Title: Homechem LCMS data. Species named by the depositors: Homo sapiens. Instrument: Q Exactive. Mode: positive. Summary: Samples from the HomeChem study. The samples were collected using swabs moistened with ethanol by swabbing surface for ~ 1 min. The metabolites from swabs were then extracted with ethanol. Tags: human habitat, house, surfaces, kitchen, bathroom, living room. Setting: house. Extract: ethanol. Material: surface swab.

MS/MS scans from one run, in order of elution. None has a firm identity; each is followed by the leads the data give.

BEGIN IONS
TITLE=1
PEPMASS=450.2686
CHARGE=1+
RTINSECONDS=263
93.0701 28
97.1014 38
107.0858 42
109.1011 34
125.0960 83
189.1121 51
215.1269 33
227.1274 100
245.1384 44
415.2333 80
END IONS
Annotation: Fragment formulas: 415.2333 C21H35O8+, 245.1384 C12H21O5+, 227.1274 C12H19O4+, 189.1121 C9H17O4+. Ion formula probably C21H40NO9+.

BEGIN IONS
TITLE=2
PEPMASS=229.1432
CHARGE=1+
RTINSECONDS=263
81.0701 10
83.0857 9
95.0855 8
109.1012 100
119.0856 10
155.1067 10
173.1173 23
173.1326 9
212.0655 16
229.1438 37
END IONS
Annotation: Peaks explained: 173.1173 C9H17O3+, 155.1067 C9H15O2+, 109.1012 C8H13+, 81.0701 C6H9+. C12H21O4+; most likely C12H20O4 as [M+H]+. No structure assigned.

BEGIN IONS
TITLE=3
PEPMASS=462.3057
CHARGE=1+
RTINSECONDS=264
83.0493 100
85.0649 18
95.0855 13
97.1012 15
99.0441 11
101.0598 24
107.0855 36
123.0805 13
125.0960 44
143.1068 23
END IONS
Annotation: Candidate ion formulas, none certain: C23H44NO8+ 0.80. The first would be C23H40O8 as [M+NH4]+. Assuming C23H44NO8+: assigned ions: 107.0855 C8H11+, 101.0598 C5H9O2+, 83.0493 C5H7O+. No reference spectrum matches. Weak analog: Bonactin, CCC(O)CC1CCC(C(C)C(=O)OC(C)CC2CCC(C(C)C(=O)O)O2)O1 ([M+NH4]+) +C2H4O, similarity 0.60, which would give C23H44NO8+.

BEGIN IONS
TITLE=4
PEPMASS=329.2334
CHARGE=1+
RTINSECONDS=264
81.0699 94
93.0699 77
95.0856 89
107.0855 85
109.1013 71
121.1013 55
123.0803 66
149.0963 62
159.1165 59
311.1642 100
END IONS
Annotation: C18H33O5+; most likely C18H32O5 as [M+H]+. No structure assigned. A better scan would help confirm this.

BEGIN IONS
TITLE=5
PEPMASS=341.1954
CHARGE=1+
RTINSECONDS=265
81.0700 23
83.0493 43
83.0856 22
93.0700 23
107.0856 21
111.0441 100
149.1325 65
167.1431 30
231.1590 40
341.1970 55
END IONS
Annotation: Ion formula probably C18H29O6+. Another ion of the same compound would help confirm this.

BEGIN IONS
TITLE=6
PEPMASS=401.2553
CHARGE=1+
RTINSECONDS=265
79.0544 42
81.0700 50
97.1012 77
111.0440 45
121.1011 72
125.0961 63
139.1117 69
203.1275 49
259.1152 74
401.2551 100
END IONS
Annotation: Small ions: 139.1117 C9H15O+, 111.0440 C6H7O2+, 97.1012 C7H13+, 81.0700 C6H9+, 79.0544 C6H7+. Formula: undetermined. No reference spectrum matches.

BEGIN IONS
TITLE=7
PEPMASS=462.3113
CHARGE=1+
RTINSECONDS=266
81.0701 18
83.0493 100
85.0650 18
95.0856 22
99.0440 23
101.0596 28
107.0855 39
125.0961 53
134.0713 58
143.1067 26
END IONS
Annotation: Candidate ion formulas, none certain: C29H40N3O2+ 0.59. The first would be C29H39N3O2 as [M+H]+. Assuming C29H40N3O2+: peaks explained: 134.0713 C7H8N3+, 107.0855 C8H11+, 101.0596 C5H9O2+, 83.0493 C5H7O+. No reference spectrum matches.

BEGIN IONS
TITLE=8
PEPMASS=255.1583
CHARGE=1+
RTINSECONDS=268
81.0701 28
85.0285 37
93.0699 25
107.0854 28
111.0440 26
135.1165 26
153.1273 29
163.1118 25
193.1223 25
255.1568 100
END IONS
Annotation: Small ions: 153.1273 C10H17O+, 135.1165 C10H15+, 107.0854 C8H11+, 85.0285 C4H5O2+, 81.0701 C6H9+. Candidate ion formulas, none certain: C14H23O4+ 0.86. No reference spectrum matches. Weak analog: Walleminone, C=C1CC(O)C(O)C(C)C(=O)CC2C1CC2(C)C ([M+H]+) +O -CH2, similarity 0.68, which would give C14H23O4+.

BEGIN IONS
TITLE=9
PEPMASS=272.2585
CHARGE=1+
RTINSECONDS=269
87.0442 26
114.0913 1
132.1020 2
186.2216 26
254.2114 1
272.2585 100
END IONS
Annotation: Assigned ions: 186.2216 C12H28N+, 132.1020 C6H14NO2+, 114.0913 C6H12NO+, 87.0442 C4H7O2+. Likely 3-carboxypropyl-decyl-dimethylazanium, CCCCCCCCCC[N+](C)(C)CCCC(=O)O or a close isomer (C16H34NO2, [M]+). Class: Fatty Acyls.
Structure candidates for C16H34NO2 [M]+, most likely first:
3-carboxypropyl-decyl-dimethylazanium, CCCCCCCCCC[N+](C)(C)CCCC(=O)O: 0.76
not listed: 0.24

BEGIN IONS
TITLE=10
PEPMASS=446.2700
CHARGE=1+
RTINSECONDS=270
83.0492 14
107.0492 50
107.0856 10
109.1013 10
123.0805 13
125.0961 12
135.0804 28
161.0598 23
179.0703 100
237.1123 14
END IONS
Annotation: Small ions: 109.1013 C8H13+, 107.0856 C8H11+, 107.0492 C7H7O+, 83.0492 C5H7O+. Candidate ion formulas, none certain: C29H36NO3+ 0.21. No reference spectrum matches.

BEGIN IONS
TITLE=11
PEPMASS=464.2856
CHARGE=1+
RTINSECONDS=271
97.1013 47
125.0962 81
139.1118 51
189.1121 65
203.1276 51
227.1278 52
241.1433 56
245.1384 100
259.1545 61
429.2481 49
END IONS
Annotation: Precursor loses H2O + NH3 to 429.2481. Ion formula probably C22H42NO9+.

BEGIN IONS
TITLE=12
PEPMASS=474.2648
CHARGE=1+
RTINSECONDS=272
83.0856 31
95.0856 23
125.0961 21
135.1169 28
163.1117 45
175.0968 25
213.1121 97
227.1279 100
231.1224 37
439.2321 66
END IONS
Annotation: Small ions: 163.1117 C11H15O+, 135.1169 C10H15+, 95.0856 C7H11+, 83.0856 C6H11+. Formula: undetermined. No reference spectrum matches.

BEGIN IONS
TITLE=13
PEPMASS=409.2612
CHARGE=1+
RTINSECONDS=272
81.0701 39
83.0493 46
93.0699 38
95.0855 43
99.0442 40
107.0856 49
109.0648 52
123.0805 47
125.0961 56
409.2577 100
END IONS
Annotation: Candidate ion formulas, none certain: C20H41O6S+ 0.85. The first would be C20H40O6S as [M+H]+. Assuming C20H41O6S+: fragments: 109.0648 C7H9O+, 107.0856 C8H11+, 99.0442 C5H7O2+, 95.0855 C7H11+, 83.0493 C5H7O+, 81.0701 C6H9+. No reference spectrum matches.

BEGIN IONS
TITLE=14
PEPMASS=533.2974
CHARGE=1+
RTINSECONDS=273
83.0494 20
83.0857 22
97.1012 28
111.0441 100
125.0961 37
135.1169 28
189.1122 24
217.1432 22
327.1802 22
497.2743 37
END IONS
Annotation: Candidate ion formulas, none certain: C26H45O11+ 0.58; C27H41N4O7+ 0.40. Assuming C26H45O11+: main product ions: 497.2743 C26H41O9+, 135.1169 C10H15+, 111.0441 C6H7O2+. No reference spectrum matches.

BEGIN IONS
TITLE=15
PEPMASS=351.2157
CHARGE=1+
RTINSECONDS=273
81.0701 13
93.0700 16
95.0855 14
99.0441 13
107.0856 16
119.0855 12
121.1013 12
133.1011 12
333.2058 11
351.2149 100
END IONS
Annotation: Precursor loses H2O to 333.2058. Fragments: 107.0856 C8H11+, 93.0700 C7H9+. C20H31O5+; most likely C20H30O5 as [M+H]+. No structure assigned.

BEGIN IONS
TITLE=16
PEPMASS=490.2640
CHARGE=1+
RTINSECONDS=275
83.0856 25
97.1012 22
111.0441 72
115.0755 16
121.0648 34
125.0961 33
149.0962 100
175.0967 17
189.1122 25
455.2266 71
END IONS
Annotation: Precursor loses H2O + NH3 to 455.2266. Ion formula probably C23H40NO10+. The call may need more than this one scan.

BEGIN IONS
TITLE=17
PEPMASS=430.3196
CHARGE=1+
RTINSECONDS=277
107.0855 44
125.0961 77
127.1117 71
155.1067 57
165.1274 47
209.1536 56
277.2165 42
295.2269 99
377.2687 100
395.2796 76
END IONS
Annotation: Small ions: 165.1274 C11H17O+, 155.1067 C9H15O2+, 127.1117 C8H15O+, 107.0855 C8H11+. Formula: undetermined. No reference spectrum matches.

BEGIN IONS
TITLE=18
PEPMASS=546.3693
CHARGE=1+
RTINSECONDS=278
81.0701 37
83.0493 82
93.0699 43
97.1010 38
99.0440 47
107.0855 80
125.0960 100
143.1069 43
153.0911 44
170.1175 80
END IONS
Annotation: Small ions: 170.1175 C9H16NO2+, 153.0911 C9H13O2+, 107.0855 C8H11+, 99.0440 C5H7O2+, 83.0493 C5H7O+. Candidate ion formulas, none certain: C34H48N3O3+ 0.49. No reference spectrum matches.

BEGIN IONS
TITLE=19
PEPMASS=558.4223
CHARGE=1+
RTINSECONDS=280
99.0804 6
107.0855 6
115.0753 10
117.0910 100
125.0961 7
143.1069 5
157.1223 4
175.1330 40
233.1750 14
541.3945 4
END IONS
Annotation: Fragments: 233.1750 C12H25O4+, 175.1330 C9H19O3+, 117.0910 C6H13O2+, 115.0753 C6H11O2+. [M+NH4]+ of C27H56O10; best candidate, uncertain: PPG (9), CC(O)COC(C)COC(C)COC(C)COC(C)COC(C)COC(C)COC(C)COC(C)CO. Class: Organooxygen compounds.
Structure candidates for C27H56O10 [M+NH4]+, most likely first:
PPG (9), CC(O)COC(C)COC(C)COC(C)COC(C)COC(C)COC(C)COC(C)COC(C)CO: 0.64
not listed: 0.36

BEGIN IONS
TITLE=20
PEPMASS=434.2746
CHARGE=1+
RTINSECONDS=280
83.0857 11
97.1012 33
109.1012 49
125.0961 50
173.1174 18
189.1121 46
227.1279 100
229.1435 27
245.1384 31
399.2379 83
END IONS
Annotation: Precursor loses H2O + NH3 to 399.2379. Peaks explained: 399.2379 C21H35O7+, 227.1279 C12H19O4+. C21H40NO8+; most likely C21H36O8 as [M+NH4]+. No structure assigned.

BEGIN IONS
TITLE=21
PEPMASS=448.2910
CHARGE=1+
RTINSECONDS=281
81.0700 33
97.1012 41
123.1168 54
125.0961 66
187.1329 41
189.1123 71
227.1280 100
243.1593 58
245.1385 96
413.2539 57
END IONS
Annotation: Precursor loses H2O + NH3 to 413.2539. Main product ions: 245.1385 C12H21O5+, 227.1280 C12H19O4+, 189.1123 C9H17O4+. Ion formula probably C22H42NO8+.

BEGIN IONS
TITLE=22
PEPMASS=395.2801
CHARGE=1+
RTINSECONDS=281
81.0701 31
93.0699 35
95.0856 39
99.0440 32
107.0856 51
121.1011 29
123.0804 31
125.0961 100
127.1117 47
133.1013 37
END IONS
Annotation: C23H39O5+; most likely C23H38O5 as [M+H]+. No structure assigned. A better scan would help confirm this.

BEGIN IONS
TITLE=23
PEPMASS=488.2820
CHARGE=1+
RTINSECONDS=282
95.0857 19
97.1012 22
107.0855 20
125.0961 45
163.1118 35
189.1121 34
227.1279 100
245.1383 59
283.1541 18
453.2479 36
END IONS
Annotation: Small ions: 163.1118 C11H15O+, 107.0855 C8H11+, 97.1012 C7H13+, 95.0857 C7H11+. Formula: undetermined. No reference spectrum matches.

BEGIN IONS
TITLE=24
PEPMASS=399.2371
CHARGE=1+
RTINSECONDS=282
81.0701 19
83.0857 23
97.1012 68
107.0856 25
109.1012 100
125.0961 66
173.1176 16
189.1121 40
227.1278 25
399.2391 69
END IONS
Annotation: Assigned ions: 189.1121 C9H17O4+, 109.1012 C8H13+, 97.1012 C7H13+. C21H35O7+; most likely C21H34O7 as [M+H]+. No structure assigned.

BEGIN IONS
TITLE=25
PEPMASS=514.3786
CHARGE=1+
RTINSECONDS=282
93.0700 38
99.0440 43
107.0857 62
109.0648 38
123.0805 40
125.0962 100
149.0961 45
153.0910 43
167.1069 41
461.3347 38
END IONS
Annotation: Small ions: 167.1069 C10H15O2+, 153.0910 C9H13O2+, 149.0961 C10H13O+, 107.0857 C8H11+, 99.0440 C5H7O2+. Formula: undetermined. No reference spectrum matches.

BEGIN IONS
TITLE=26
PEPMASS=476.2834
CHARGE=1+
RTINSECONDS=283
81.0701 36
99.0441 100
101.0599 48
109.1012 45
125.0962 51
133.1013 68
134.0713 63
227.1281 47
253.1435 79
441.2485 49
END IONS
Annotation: Small ions: 134.0713 C7H8N3+, 133.1013 C10H13+, 109.1012 C8H13+, 101.0599 C5H9O2+, 99.0441 C5H7O2+. Formula: undetermined. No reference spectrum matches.

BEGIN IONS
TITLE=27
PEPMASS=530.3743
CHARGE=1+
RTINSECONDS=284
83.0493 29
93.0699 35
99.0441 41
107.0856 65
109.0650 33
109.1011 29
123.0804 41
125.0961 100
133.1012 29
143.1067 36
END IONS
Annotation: Small ions: 143.1067 C8H15O2+, 109.0650 C7H9O+, 107.0856 C8H11+, 99.0441 C5H7O2+, 93.0699 C7H9+. Candidate ion formulas, none certain: C34H48N3O2+ 0.20. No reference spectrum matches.

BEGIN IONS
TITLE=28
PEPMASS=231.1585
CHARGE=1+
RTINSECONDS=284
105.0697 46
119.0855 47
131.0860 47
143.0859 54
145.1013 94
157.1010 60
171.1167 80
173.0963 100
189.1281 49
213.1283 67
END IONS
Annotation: C12H23O4+; most likely C12H22O4 as [M+H]+. No structure assigned. A better scan would help confirm this.

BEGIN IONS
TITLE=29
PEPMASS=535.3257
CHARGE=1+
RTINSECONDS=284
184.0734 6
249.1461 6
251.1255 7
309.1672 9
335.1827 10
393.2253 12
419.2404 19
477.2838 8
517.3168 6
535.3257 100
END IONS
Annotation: Formula: undetermined. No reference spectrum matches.

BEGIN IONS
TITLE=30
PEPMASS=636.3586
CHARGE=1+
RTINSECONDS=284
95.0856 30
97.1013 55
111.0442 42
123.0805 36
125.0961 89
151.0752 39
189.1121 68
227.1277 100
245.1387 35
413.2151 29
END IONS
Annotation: Ion formula probably C30H54NO13+.

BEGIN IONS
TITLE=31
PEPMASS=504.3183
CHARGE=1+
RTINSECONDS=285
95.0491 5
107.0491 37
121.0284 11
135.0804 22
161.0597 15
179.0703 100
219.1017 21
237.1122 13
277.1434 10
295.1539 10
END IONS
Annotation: Small ions: 107.0491 C7H7O+. Formula: undetermined. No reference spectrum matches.

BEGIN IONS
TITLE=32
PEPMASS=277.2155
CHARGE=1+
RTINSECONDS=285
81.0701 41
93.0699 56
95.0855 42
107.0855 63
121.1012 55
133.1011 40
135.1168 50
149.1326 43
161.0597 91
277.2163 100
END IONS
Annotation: Fragments: 135.1168 C10H15+, 107.0855 C8H11+, 93.0699 C7H9+. The ion is C18H29O2+.

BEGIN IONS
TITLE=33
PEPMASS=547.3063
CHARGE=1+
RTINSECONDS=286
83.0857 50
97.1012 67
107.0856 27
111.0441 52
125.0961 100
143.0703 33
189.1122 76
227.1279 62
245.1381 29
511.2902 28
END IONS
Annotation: Small ions: 143.0703 C7H11O3+, 111.0441 C6H7O2+, 107.0856 C8H11+, 97.1012 C7H13+, 83.0857 C6H11+. Candidate ion formulas, none certain: C34H43O6+ 0.49. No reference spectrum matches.

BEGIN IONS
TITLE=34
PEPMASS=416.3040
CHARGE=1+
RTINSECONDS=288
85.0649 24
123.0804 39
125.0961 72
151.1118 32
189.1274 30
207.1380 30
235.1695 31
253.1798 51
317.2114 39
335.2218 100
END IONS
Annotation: Small ions: 151.1118 C10H15O+, 85.0649 C5H9O+. Formula: undetermined. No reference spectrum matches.
